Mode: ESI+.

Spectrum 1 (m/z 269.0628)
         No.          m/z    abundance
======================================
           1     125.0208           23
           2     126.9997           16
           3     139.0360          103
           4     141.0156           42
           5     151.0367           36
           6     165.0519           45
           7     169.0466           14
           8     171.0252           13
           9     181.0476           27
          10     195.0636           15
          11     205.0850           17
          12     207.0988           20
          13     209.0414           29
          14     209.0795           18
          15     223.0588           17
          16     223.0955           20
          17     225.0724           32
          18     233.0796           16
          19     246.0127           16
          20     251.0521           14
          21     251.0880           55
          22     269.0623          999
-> Ion C10H14NaO7+, likely [M+Na]+ of C10H14O7; structure open. Eluted at 2.3 min.
Peak formulas, by exact mass: 269.0623 = precursor; 251.0521 = C10H12NaO6+ (H2O lost); 225.0724 = C9H14NaO5+ (CO2 lost); 209.0414 = C8H10NaO5+ (C2H4O2 lost); 195.0636 = C10H11O4+ (H3NaO3 lost); 171.0252 = C5H8NaO5+ (C5H6O2 lost); 169.0466 = C6H10NaO4+; 165.0519 = C7H10NaO3+; 151.0367 = C6H8NaO3+; 141.0156 = C4H6NaO4+; 139.0360 = C5H8NaO3+; 126.9997 = C3H4NaO4+; 125.0208 = C4H6NaO3+

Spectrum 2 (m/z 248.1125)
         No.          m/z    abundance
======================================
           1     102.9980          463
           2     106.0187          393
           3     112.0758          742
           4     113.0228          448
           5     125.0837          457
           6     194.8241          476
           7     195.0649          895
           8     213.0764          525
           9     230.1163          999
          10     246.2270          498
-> Best ion formula, uncertain: C10H18NO6+. Eluted at 2.3 min.

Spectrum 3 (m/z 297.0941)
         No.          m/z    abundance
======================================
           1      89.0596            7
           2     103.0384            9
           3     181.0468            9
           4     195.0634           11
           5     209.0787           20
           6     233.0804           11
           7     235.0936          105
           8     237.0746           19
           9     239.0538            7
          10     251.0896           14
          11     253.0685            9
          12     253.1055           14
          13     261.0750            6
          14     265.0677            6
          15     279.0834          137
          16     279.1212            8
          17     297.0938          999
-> Ion C12H18NaO7+, likely [M+Na]+ of C12H18O7; structure open. Eluted at 2.4 min.
Peak formulas, by exact mass: 297.0938 = precursor; 279.0834 = C12H16NaO6+ (H2O lost); 265.0677 = C11H14NaO6+ (CH4O lost); 237.0746 = C12H13O5+ (H5NaO2 lost); 235.0936 = C11H16NaO4+ (CH2O3 lost); 209.0787 = C9H14NaO4+ (C3H4O3 lost); 181.0468 = C7H10NaO4+; 103.0384 = C4H7O3+; 89.0596 = C4H9O2+

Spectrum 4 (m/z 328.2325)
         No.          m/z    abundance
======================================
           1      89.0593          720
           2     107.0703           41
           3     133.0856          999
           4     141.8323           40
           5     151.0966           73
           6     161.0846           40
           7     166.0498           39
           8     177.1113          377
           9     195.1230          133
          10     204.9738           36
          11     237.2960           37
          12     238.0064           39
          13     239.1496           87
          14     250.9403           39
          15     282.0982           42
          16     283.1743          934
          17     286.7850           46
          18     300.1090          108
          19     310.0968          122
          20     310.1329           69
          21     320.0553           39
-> Tentatively CCOCCOCCOCCOCCOCCOCCO (C14H30O7, [M+NH4]+). Eluted at 2.4 min.
Chance of each structure for C14H30O7 [M+NH4]+: CCOCCOCCOCCOCCOCCOCCO, p=0.61; other, p=0.39
Peak formulas, by exact mass: 283.1743 = C12H27O7+ (C2H7N lost); 195.1230 = C8H19O5+; 177.1113 = C8H17O4+; 151.0966 = C6H15O4+; 133.0856 = C6H13O3+; 107.0703 = C4H11O3+; 89.0593 = C4H9O2+

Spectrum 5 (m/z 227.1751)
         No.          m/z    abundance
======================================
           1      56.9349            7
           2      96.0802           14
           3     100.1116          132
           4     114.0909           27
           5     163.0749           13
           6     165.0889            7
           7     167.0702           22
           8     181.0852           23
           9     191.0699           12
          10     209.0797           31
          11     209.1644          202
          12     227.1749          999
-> Ion C12H23N2O2+, likely [M+H]+ of C12H22N2O2; structure open. Eluted at 2.3 min.
Chance of each structure for C12H22N2O2 [M+H]+: 1,8-diazacyclotetradeca-7,14-diene-7,14-diol, OC1=NCCCCCC(O)=NCCCCC1, p=0.24; 1,8-diazacyclotetradecane-2,7-dione, O=C1CCCCC(=O)NCCCCCCN1, p=0.11; 6-(3,4,5,6-tetrahydro-2H-azepin-7-ylamino)hexanoic acid, O=C(O)CCCCCNC1=NCCCCC1, p=0.06; other, p=0.59
Peak formulas, by exact mass: 227.1749 = precursor; 209.1644 = C12H21N2O+ (H2O lost); 114.0909 = C6H12NO+; 100.1116 = C6H14N+; 96.0802 = C6H10N+

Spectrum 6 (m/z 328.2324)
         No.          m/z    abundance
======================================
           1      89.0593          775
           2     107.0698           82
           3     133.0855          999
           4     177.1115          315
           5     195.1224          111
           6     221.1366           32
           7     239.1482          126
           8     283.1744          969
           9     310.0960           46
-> Tentatively CCOCCOCCOCCOCCOCCOCCO (C14H30O7, [M+NH4]+). Likely class: Organooxygen compounds. Eluted at 2.4 min.
Chance of each structure for C14H30O7 [M+NH4]+: CCOCCOCCOCCOCCOCCOCCO, p=0.63; other, p=0.37
Peak formulas, by exact mass: 283.1744 = C12H27O7+ (C2H7N lost); 239.1482 = C10H23O6+ (C4H11NO lost); 195.1224 = C8H19O5+; 177.1115 = C8H17O4+; 133.0855 = C6H13O3+; 107.0698 = C4H11O3+; 89.0593 = C4H9O2+

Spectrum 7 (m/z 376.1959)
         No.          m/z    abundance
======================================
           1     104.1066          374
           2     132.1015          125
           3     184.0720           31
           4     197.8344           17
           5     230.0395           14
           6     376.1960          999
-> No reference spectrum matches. Candidate ion formulas, none certain: C17H30NO8+ (score 0.63, explains 63%). Low-mass fragments fit 132.1015 C6H14NO2+, 104.1066 C5H14NO+. Possible markers: 104.1066 (choline). Eluted at 2.4 min.

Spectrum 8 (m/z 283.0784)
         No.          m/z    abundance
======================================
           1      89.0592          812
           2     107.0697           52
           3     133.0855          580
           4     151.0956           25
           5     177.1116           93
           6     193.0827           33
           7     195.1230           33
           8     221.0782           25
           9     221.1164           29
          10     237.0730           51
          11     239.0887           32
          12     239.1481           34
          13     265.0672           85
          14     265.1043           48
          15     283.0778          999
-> Ion C11H16NaO7+, likely [M+Na]+ of C11H16O7; structure open. Eluted at 2.4 min.
Peak formulas, by exact mass: 283.0778 = precursor; 265.0672 = C11H14NaO6+ (H2O lost); 237.0730 = C10H14NaO5+ (CH2O2 lost); 193.0827 = C9H14NaO3+ (C2H2O4 lost); 133.0855 = C6H13O3+; 107.0697 = C4H11O3+; 89.0592 = C4H9O2+

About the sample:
Source given for the study: environmental samples
Instrument: LTQ Orbitrap Elite
Run details: material: sea spray aerosol on filter
Title: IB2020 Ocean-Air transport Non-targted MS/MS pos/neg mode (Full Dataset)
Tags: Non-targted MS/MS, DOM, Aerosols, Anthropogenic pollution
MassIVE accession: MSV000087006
